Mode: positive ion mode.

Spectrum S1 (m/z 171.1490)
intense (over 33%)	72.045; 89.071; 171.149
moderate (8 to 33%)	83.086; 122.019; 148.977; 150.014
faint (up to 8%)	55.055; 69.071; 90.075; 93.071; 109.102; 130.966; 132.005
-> Tentatively 3-Cyclohexyl-1,1-dimethylurea, CN(C)C(=O)NC1CCCCC1 (C9H18N2O, [M+H]+). Elutes at 213 s.
Structure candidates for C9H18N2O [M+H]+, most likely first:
- 3-Cyclohexyl-1,1-dimethylurea, CN(C)C(=O)NC1CCCCC1 0.62
- other 0.38
Assigned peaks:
- m/z 171.149 C9H19N2O+ precursor
- m/z 89.071 C3H9N2O+ loss of C6H10
- m/z 83.086 C6H11+ loss of C3H8N2O
- m/z 72.045 C3H6NO+ loss of C6H13N
- m/z 69.071 C5H9+
- m/z 55.055 C4H7+

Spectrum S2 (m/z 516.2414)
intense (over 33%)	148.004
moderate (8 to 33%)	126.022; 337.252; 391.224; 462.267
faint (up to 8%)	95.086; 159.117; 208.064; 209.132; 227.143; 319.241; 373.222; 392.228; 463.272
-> Ion C26H39NNaO6S+, likely [M+Na]+ of C26H39NO6S; structure open. Elutes at 213 s.
Assigned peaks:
- m/z 391.224 C24H32NaO3+
- m/z 208.064 C7H14NO4S+
- m/z 159.117 C12H15+
- m/z 126.022 C2H8NO3S+

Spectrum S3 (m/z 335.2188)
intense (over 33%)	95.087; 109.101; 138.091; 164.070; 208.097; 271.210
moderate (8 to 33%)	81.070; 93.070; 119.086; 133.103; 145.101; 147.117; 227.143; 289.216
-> Fragments with one fitting formula: 119.086 C9H11+, 109.101 C8H13+, 95.087 C7H11+, 93.070 C7H9+, 81.070 C6H9+. Formula: undetermined. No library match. Elutes at 213 s.

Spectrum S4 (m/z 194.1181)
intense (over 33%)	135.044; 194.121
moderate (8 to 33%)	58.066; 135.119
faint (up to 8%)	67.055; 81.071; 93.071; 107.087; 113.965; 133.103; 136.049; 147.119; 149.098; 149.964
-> Mass differences fit C3H9N to 135.044. Fragments with one fitting formula: 107.087 C8H11+, 93.071 C7H9+, 81.071 C6H9+, 67.055 C5H7+, 58.066 C3H8N+. Ranked ion formulas (unconfirmed): C11H16NO2+ 0.40. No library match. Elutes at 214 s.

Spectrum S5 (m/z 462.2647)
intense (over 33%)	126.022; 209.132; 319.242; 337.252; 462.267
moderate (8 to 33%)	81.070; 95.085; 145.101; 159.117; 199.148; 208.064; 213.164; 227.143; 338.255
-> Best ion formula, uncertain: C26H40NO4S+. Elutes at 215 s.
Assigned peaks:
- m/z 462.267 C26H40NO4S+ precursor
- m/z 337.252 C24H33O+
- m/z 319.242 C24H31+
- m/z 227.143 C16H19O+
- m/z 213.164 C16H21+
- m/z 209.132 C16H17+
- m/z 208.064 C7H14NO4S+
- m/z 199.148 C15H19+
- m/z 159.117 C12H15+
- m/z 145.101 C11H13+
- m/z 126.022 C2H8NO3S+
- m/z 95.085 C7H11+
- m/z 81.070 C6H9+

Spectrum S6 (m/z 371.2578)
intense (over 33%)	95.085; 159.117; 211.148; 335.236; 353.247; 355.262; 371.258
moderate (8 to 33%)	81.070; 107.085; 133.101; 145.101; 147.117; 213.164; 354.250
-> Ion formula C24H35O3+; adduct and structure open. Possibly formed in the source. Elutes at 216 s.
Assigned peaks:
- m/z 371.258 C24H35O3+ precursor
- m/z 353.247 C24H33O2+ loss of H2O
- m/z 335.236 C24H31O+ loss of 2 H2O
- m/z 213.164 C16H21+
- m/z 211.148 C16H19+
- m/z 159.117 C12H15+
- m/z 147.117 C11H15+
- m/z 145.101 C11H13+
- m/z 133.101 C10H13+
- m/z 107.085 C8H11+
- m/z 95.085 C7H11+
- m/z 81.070 C6H9+

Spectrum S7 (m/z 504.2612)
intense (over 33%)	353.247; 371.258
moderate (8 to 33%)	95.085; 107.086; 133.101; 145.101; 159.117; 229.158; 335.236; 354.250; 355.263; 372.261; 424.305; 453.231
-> Best ion formula, uncertain: C24H42NO8S+. Elutes at 217 s.

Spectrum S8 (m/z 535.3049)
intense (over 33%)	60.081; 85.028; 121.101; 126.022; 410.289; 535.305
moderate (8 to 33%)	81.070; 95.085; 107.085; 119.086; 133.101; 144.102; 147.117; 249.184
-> Ion C25H47N2O8S+, likely [M+H]+ of C25H46N2O8S; structure open. Elutes at 217 s.
Structure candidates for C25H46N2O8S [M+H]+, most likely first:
- C[N+](C)(C)CC(CC(=O)[O-])OC(=O)CCCCCCCC=CCCCCCC(=O)NCCS(=O)(=O)O (in silico) 0.18
- other 0.82
Assigned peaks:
- m/z 535.305 C25H47N2O8S+ precursor
- m/z 410.289 C23H40NO5+
- m/z 249.184 C16H25O2+
- m/z 147.117 C11H15+
- m/z 144.102 C7H14NO2+
- m/z 133.101 C10H13+
- m/z 126.022 C2H8NO3S+
- m/z 121.101 C9H13+
- m/z 119.086 C9H11+
- m/z 107.085 C8H11+
- m/z 95.085 C7H11+
- m/z 85.028 C4H5O2+
- m/z 81.070 C6H9+
- m/z 60.081 C3H10N+

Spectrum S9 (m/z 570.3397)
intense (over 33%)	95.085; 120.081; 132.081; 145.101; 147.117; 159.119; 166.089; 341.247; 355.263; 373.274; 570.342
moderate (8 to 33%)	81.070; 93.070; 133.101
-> Fragments with one fitting formula: 147.117 C11H15+, 145.101 C11H13+, 133.101 C10H13+, 132.081 C9H10N+, 120.081 C8H10N+, 95.085 C7H11+, 93.070 C7H9+, 81.070 C6H9+. Often a marker: 120.081 (phenylalanine immonium); isomers are possible. Formula: undetermined. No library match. Elutes at 218 s.

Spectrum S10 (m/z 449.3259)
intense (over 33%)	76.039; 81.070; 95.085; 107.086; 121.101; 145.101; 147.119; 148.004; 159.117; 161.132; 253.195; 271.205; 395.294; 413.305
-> Ion formula C27H45O5+; adduct and structure open. Class: Steroids and steroid derivatives. A better scan would help confirm this. Elutes at 218 s.
Assigned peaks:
- m/z 413.305 C27H41O3+ loss of 2 H2O
- m/z 395.294 C27H39O2+ loss of 3 H2O
- m/z 271.205 C19H27O+
- m/z 161.132 C12H17+
- m/z 159.117 C12H15+
- m/z 145.101 C11H13+
- m/z 121.101 C9H13+
- m/z 107.086 C8H11+
- m/z 95.085 C7H11+
- m/z 81.070 C6H9+

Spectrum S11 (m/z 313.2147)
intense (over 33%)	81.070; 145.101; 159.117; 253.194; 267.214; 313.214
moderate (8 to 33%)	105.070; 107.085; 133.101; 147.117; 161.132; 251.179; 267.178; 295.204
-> Mass differences fit H2O to 295.204, C2H4O2 to 253.194. Fragments with one fitting formula: 161.132 C12H17+, 159.117 C12H15+, 147.117 C11H15+, 145.101 C11H13+, 133.101 C10H13+, 107.085 C8H11+, 105.070 C8H9+, 81.070 C6H9+. Formula: undetermined. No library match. Elutes at 218 s.

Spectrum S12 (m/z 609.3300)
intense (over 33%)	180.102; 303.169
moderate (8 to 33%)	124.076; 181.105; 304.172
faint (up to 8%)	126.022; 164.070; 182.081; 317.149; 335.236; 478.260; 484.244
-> Best ion formula, uncertain: C33H45N4O7+. Elutes at 218 s.
Assigned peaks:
- m/z 303.169 C17H23N2O3+
- m/z 180.102 C10H14NO2+
- m/z 124.076 C7H10NO+

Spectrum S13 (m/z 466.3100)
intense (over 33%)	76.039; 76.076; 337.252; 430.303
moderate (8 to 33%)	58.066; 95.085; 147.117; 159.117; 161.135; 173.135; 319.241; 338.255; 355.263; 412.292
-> Fragments with one fitting formula: 159.117 C12H15+, 147.117 C11H15+, 95.085 C7H11+, 76.076 C3H10NO+, 76.039 C2H6NO2+, 58.066 C3H8N+. Formula: undetermined. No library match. Elutes at 219 s.

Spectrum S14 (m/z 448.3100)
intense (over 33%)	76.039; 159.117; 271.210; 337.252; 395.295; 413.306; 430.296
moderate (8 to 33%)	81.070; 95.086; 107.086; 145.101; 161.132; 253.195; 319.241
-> Fragments with one fitting formula: 161.132 C12H17+, 159.117 C12H15+, 145.101 C11H13+, 107.086 C8H11+, 95.086 C7H11+, 81.070 C6H9+, 76.039 C2H6NO2+. Formula: undetermined. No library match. Elutes at 219 s.

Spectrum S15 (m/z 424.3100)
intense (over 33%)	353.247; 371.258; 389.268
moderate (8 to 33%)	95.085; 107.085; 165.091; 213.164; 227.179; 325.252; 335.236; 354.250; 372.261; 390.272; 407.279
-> Fragments with one fitting formula: 107.085 C8H11+, 95.085 C7H11+. Formula: undetermined. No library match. Elutes at 220 s.

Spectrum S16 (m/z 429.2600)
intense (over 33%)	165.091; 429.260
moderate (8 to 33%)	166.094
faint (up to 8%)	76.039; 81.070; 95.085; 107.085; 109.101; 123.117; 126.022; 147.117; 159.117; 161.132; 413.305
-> Ion C24H38NaO5+, likely [M+Na]+ of C24H38O5; structure open. A better scan would help confirm this. Elutes at 220 s.
Structure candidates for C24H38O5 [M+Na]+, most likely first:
- 3alpha,6beta,7beta-Trihydroxy-5beta-chol-22-en-24-oic Acid, CC(C=CC(=O)O)C1CCC2C3C(O)C(O)C4CC(O)CCC4(C)C3CCC12C 0.05
- 3-Dehydrocholic acid, CC(CCC(=O)O)C1CCC2C3C(O)CC4CC(=O)CCC4(C)C3CC(O)C12C 0.05
- other 0.90
Assigned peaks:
- m/z 429.260 C24H38NaO5+ precursor
- m/z 165.091 C10H13O2+
- m/z 161.132 C12H17+
- m/z 159.117 C12H15+
- m/z 147.117 C11H15+
- m/z 123.117 C9H15+
- m/z 109.101 C8H13+
- m/z 107.085 C8H11+
- m/z 95.085 C7H11+
- m/z 81.070 C6H9+

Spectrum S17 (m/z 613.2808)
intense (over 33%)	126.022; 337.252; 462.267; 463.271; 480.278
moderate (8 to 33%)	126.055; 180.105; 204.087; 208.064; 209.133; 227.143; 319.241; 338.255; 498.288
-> Tentatively 3-Sulfocholyltaurine, CC(CCC(=O)NCCS(=O)(=O)O)C1CCC2C3C(O)CC4CC(OS(=O)(=O)O)CCC4(C)C3CC(O)C12C or a related isomer (C26H45NO10S2, [M+NH4]+). Elutes at 221 s.
Structure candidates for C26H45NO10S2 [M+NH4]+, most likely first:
- 3-Sulfocholyltaurine, CC(CCC(=O)NCCS(=O)(=O)O)C1CCC2C3C(O)CC4CC(OS(=O)(=O)O)CCC4(C)C3CC(O)C12C 0.28
- CC(CCC(=O)NCCS(=O)(=O)O)C1CCC2C3C(OS(=O)(=O)O)CC4CC(O)CCC4(C)C3CC(O)C12C 0.14
- CC(CCC(=O)NCCS(=O)(=O)O)C1CCC2C3C(O)CC4CC(O)CCC4(C)C3CC(OS(=O)(=O)O)C12C (in silico) 0.03
- other 0.55
Assigned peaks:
- m/z 462.267 C22H40NO9+
- m/z 227.143 C16H19O+
- m/z 208.064 C7H14NO4S+
- m/z 180.105 C7H18NO2S+
- m/z 126.055 C6H8NO2+
- m/z 126.022 C2H8NO3S+

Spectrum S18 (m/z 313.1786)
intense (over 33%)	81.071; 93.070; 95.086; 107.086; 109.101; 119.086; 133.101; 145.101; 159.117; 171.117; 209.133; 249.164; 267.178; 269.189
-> Mass differences fit CO2 to 269.189, CH2O2 + H2O to 249.164. Fragments with one fitting formula: 171.117 C13H15+, 159.117 C12H15+, 145.101 C11H13+, 133.101 C10H13+, 119.086 C9H11+, 109.101 C8H13+, 107.086 C8H11+, 95.086 C7H11+, 93.070 C7H9+, 81.071 C6H9+. Formula: undetermined. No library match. Elutes at 222 s.

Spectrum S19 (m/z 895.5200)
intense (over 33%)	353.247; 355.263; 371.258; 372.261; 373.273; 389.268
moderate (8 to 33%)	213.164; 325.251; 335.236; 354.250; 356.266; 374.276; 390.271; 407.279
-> Formula: undetermined. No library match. Elutes at 222 s.

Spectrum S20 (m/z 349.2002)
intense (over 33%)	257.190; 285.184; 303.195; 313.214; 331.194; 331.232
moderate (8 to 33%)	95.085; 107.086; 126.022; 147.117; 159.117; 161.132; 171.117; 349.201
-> Ion C20H29O5+, likely [M+H]+ of C20H28O5; structure open. Elutes at 223 s.
Assigned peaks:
- m/z 349.201 C20H29O5+ precursor
- m/z 303.195 C19H27O3+ loss of CH2O2
- m/z 285.184 C19H25O2+ loss of CH2O2 + H2O
- m/z 257.190 C18H25O+ loss of C2H4O4
- m/z 171.117 C13H15+
- m/z 161.132 C12H17+
- m/z 159.117 C12H15+
- m/z 147.117 C11H15+
- m/z 107.086 C8H11+
- m/z 95.085 C7H11+

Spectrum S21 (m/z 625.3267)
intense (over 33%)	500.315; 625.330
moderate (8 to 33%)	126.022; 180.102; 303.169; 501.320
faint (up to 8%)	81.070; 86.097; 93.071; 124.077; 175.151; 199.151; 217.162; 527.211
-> Fragments with one fitting formula: 93.071 C7H9+, 86.097 C5H12N+, 81.070 C6H9+. Formula: undetermined. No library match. Elutes at 224 s.

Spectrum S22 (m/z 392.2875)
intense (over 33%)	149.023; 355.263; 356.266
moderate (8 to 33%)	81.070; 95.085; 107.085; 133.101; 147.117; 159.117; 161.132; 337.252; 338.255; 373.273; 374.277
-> Ion C24H39O4+, likely [M+H]+ of C24H38O4; structure open. Class: Steroids and steroid derivatives. What was isolated is the M+1 isotope of that ion. Elutes at 225 s.

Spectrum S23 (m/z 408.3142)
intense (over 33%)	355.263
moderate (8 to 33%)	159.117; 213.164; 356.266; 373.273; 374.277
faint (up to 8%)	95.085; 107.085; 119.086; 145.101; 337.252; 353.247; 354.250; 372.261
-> Fragments with one fitting formula: 159.117 C12H15+, 145.101 C11H13+, 119.086 C9H11+, 107.085 C8H11+, 95.085 C7H11+. Formula: undetermined. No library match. Elutes at 225 s.

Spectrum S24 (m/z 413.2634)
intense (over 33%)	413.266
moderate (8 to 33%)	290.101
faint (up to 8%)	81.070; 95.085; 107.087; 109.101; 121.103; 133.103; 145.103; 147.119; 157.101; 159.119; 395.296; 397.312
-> Best ion formula, uncertain: C24H38NaO4+. A better scan would help confirm this. Elutes at 225 s.

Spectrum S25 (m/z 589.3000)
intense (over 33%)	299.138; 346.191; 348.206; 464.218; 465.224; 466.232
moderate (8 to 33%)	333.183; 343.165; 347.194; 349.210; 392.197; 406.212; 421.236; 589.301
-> Ion C33H41N4O6+, likely [M+H]+ of C33H40N4O6; structure open. Elutes at 225 s.
Structure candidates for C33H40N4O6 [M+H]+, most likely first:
- CC=C1C(=CC2=NC(=Cc3[nH]c(CC4NC(=O)C(CC)=C4C)c(C)c3CCC(=O)O)C(CCC(=O)O)=C2C)NC(=O)C1C (in silico) 0.13
- other 0.87
Assigned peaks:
- m/z 589.301 C33H41N4O6+ precursor
- m/z 466.232 C26H32N3O5+
- m/z 465.224 C26H31N3O5+•
- m/z 464.218 C26H30N3O5+
- m/z 406.212 C24H28N3O3+
- m/z 392.197 C23H26N3O3+
- m/z 348.206 C22H26N3O+
- m/z 346.191 C22H24N3O+
- m/z 343.165 C19H23N2O4+
- m/z 333.183 C18H25N2O4+
- m/z 299.138 C17H19N2O3+

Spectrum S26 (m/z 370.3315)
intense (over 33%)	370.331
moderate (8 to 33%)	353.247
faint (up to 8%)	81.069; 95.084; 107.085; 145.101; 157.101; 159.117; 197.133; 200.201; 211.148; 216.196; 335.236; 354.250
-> Fragments with one fitting formula: 159.117 C12H15+, 157.101 C12H13+, 145.101 C11H13+, 107.085 C8H11+. Formula: undetermined. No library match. Elutes at 227 s.

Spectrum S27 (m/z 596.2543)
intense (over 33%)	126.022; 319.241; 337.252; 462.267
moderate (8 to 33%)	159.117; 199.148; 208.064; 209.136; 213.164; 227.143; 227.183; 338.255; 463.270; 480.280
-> Tentatively 3-Sulfocholyltaurine, CC(CCC(=O)NCCS(=O)(=O)O)C1CCC2C3C(O)CC4CC(OS(=O)(=O)O)CCC4(C)C3CC(O)C12C or a related isomer (C26H45NO10S2, [M+H]+). Elutes at 228 s.
Structure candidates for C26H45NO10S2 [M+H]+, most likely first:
- 3-Sulfocholyltaurine, CC(CCC(=O)NCCS(=O)(=O)O)C1CCC2C3C(O)CC4CC(OS(=O)(=O)O)CCC4(C)C3CC(O)C12C 0.40
- CC(CCC(=O)NCCS(=O)(=O)O)C1CCC2C3C(OS(=O)(=O)O)CC4CC(O)CCC4(C)C3CC(O)C12C 0.13
- CC(CCC(=O)NCCS(=O)(=O)O)C1CCC2C3C(OS(=O)(=O)O)C(O)C4CC(O)CCC4(C)C3CCC12C 0.06
- other 0.41
Assigned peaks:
- m/z 462.267 C22H40NO9+
- m/z 337.252 C24H33O+
- m/z 319.241 C24H31+
- m/z 227.183 C14H27S+
- m/z 227.143 C16H19O+
- m/z 213.164 C16H21+
- m/z 209.136 C13H21S+
- m/z 208.064 C7H14NO4S+
- m/z 199.148 C15H19+
- m/z 159.117 C12H15+
- m/z 126.022 C2H8NO3S+

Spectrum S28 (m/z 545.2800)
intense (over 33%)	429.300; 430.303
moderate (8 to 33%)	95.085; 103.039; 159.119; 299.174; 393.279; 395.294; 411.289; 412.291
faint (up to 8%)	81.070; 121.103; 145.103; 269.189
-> Fragments with one fitting formula: 103.039 C4H7O3+, 95.085 C7H11+, 81.070 C6H9+. Formula: undetermined. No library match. Elutes at 229 s.

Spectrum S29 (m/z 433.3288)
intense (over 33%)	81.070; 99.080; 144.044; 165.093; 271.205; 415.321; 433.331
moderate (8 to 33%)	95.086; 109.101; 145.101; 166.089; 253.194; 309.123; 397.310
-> Fragments with one fitting formula: 145.101 C11H13+, 109.101 C8H13+, 95.086 C7H11+, 81.070 C6H9+. Formula: undetermined. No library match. Elutes at 229 s.

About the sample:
Species: Mus musculus
MS platform: Q Exactive
Sample: material: feces; method: RPLC positive mode Q Exactive; medium: high-fat diet; treatment: air (control); time: age 12.5 weeks; health: healthy; genotype: Ldlr knockout
Project: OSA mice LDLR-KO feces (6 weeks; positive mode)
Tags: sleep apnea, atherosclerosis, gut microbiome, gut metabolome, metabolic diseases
